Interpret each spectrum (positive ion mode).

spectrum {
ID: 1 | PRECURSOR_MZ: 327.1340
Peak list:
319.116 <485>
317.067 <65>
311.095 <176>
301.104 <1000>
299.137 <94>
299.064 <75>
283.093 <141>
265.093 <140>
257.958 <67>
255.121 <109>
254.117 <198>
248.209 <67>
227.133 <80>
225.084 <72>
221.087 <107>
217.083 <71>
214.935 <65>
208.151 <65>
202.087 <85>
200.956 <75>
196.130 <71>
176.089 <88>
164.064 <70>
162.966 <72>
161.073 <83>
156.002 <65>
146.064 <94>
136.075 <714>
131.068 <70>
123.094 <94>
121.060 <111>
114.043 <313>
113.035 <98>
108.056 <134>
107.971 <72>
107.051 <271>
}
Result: Tentative composition C18H19N2O4+. A better scan would help confirm this. Much of the strong signal is not assigned to this ion. RT 8.4 min.

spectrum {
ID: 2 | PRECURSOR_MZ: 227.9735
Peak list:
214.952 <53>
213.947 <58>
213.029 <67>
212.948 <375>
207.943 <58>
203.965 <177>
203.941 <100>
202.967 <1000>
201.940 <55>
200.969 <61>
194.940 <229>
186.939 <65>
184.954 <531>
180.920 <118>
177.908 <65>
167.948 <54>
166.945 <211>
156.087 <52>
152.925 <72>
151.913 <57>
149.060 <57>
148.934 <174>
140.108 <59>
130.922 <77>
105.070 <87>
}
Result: Likely inorganic or metal-containing ion. RT 3.1 min.

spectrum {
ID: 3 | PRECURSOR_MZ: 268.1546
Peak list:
211.141 <67>
152.081 <132>
151.075 <1000> [C9H11O2+]
133.065 <92> [C9H9O+]
121.064 <218> [C8H9O+]
105.070 <125> [C8H9+]
95.086 <46> [C7H11+]
}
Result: Tentative composition C14H22NO4+. RT 8.0 min.

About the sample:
Organism listed for the study: Colostethus panamansis
Mass spectrometer: maXis
Medium: R2A broth
Extract: ethyl acetate
Setting: ventral skin
Study: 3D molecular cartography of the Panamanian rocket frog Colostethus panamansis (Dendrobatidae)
